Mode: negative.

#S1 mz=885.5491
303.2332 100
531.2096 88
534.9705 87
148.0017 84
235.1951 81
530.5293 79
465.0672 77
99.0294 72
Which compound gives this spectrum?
Best ion formula, uncertain: C47H82O13P-. Retention 16.0 min.

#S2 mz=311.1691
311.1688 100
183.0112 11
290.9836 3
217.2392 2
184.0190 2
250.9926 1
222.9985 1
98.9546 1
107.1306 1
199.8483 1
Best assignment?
The ion is C17H27O3S-. Retention 16.2 min.

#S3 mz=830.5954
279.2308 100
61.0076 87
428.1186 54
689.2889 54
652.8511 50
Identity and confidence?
Best ion formula, uncertain: C45H85NO10P-. A better scan would help confirm this. Retention 16.1 min.

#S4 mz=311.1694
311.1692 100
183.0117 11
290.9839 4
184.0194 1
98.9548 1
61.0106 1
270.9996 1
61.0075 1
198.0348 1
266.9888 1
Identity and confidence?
The ion is C17H27O3S-. Retention 15.8 min.

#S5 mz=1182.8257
197.1292 100 C8H15N5O-•
691.3547 80 C30H47N10O9-
132.0472 77
120.0777 70 C3H10N3O2-
What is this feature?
Best ion formula, uncertain: C62H108N11O11-. This ion alone may not settle the call. (p = 0.50). Retention 15.7 min.

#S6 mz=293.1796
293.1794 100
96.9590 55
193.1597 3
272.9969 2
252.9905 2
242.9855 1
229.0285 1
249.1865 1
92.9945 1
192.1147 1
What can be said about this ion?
Likely formula C14H30O4S ([M-H]-, ion C14H29O4S-). Retention 15.6 min.

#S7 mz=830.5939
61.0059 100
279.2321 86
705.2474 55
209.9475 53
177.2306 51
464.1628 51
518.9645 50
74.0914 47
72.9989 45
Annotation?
Best ion formula, uncertain: C45H85NO10P-. Some main peaks are unassigned, so the spectrum may be mixed. Retention 16.4 min.

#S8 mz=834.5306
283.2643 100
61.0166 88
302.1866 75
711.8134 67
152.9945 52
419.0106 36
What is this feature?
Best ion formula, uncertain: C46H77NO10P-. A better scan would help confirm this. Retention 15.8 min.

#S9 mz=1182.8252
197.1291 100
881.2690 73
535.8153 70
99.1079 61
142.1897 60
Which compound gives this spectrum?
Best ion formula, uncertain: C62H108N11O11-. This ion alone may not settle the call. Some main peaks are unassigned, so the spectrum may be mixed. Retention 16.0 min.

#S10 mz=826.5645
61.0094 100
303.2343 67 C20H31O2-
708.9576 51
102.9832 43
193.0030 41
What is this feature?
Likely the lipid PC 36:4 (C44H80NO8P, [M+HCOO]-). A better scan would help confirm this. (p = 0.74). Retention 15.8 min.

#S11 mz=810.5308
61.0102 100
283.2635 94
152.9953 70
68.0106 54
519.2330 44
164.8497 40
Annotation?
Best ion formula, uncertain: C44H77NO10P-. A better scan would help confirm this. Retention 16.1 min.

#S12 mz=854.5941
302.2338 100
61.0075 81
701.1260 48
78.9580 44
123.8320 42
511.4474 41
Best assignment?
Best ion formula, uncertain: C47H85NO10P-. A better scan would help confirm this. Retention 16.1 min.

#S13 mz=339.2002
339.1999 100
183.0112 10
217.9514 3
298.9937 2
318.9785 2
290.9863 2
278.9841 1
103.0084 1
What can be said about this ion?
Likely formula C19H32O3S ([M-H]-, ion C19H31O3S-). Retention 16.0 min.

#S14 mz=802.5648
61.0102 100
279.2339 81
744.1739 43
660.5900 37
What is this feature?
Best ion formula, uncertain: C43H81NO10P-. A better scan would help confirm this. Some main peaks are unassigned, so the spectrum may be mixed. Retention 15.4 min.

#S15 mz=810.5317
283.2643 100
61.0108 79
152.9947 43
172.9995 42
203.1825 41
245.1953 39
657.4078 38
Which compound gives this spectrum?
The ion is C44H77NO10P-. A better scan would help confirm this. Retention 15.7 min.

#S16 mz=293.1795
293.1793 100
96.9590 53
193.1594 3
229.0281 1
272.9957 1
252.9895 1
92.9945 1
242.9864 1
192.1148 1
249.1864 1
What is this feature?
Likely formula C14H30O4S ([M-H]-, ion C14H29O4S-). Retention 16.1 min.

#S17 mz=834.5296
283.2657 100 C18H35O2-
61.0089 57
498.7414 39
276.1039 34 C18H14NO2-
100.8655 32
Best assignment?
A weak lead: PS 40:6, C46H78NO10P, [M-H]-. (p = 0.53). Retention 16.1 min.

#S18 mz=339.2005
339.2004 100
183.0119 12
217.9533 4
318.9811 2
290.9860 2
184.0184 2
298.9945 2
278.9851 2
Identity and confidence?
Likely formula C19H32O3S ([M-H]-, ion C19H31O3S-). Retention 16.4 min.

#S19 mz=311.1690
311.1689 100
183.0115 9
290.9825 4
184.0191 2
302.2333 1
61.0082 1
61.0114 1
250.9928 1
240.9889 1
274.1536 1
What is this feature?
The ion is C17H27O3S-. Retention 16.0 min.

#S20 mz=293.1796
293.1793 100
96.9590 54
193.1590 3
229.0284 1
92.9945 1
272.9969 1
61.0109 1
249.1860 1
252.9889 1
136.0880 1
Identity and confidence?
Likely formula C14H30O4S ([M-H]-, ion C14H29O4S-). Retention 16.3 min.

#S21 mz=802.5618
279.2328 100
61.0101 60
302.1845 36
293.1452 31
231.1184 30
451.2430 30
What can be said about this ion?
Best ion formula, uncertain: C43H81NO10P-. Retention 16.0 min.

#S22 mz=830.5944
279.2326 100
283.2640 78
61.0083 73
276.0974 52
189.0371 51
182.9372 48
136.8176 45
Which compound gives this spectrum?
Best ion formula, uncertain: C45H85NO10P-. A better scan would help confirm this. Retention 15.7 min.

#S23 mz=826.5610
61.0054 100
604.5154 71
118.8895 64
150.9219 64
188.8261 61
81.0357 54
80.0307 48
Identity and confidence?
Best ion formula, uncertain: C45H81NO10P-. Some main peaks are unassigned, so the spectrum may be mixed. Retention 16.2 min.

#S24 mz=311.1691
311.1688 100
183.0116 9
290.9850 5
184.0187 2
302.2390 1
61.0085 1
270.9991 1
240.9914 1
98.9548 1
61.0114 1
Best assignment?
Likely formula C17H28O3S ([M-H]-, ion C17H27O3S-). Retention 15.4 min.

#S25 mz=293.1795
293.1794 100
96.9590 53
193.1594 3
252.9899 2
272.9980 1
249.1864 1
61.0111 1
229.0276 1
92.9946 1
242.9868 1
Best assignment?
Likely formula C14H30O4S ([M-H]-, ion C14H29O4S-). Retention 15.7 min.

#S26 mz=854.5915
302.2395 100
61.0056 90
303.2335 60 C20H31O2-
61.0087 53
255.1017 50 C9H20O6P-
520.9796 48
760.9733 46
487.4146 45
What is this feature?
Likely the lipid PC 38:4 (C46H84NO8P, [M+HCOO]-). (p = 0.72). Retention 15.7 min.

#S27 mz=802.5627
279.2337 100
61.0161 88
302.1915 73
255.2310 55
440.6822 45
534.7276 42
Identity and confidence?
Best ion formula, uncertain: C43H81NO10P-. A better scan would help confirm this. Retention 16.1 min.

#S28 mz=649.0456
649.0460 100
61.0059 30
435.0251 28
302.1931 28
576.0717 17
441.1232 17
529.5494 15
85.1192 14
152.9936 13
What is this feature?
Reads as inorganic or metal-containing ion. A better scan would help confirm this. (p = 0.78). Retention 16.0 min.

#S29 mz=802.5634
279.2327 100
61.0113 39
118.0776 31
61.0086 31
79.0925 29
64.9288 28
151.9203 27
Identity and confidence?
The ion is C43H81NO10P-. A better scan would help confirm this. Retention 15.8 min.

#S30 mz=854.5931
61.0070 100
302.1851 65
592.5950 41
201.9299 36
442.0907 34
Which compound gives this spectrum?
Best ion formula, uncertain: C47H85NO10P-. Retention 15.5 min.

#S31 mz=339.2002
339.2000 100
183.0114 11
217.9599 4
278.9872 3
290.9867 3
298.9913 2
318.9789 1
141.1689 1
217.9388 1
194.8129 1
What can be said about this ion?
Likely formula C19H32O3S ([M-H]-, ion C19H31O3S-). Retention 15.4 min.

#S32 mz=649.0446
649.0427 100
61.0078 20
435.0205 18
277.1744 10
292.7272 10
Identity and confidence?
Reads as inorganic or metal-containing ion. A better scan would help confirm this. (p = 0.78). Retention 15.7 min.

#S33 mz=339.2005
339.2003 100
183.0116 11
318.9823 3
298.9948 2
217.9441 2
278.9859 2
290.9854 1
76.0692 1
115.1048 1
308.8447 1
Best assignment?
Likely formula C19H32O3S ([M-H]-, ion C19H31O3S-). Retention 15.6 min.

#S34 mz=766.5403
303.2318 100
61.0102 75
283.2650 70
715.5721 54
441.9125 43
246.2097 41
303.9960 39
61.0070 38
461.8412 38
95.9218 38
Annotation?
Best ion formula, uncertain: C43H77NO8P-. Some main peaks are unassigned, so the spectrum may be mixed. Retention 16.4 min.

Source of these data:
Species: Mus musculus
Instrument: Thermo Q Exactive HF-X Orbitrap
Extract: water/methanol/MTBE liquid-liquid partition
Method: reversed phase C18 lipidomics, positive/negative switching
Genotype: wild type
Material: liver
Strain: C57BL/6J
Sample metadata: chromatography: Reversed phase; Acquity BEH C18 (100 x 2.1mm, 1.7um)
Dataset: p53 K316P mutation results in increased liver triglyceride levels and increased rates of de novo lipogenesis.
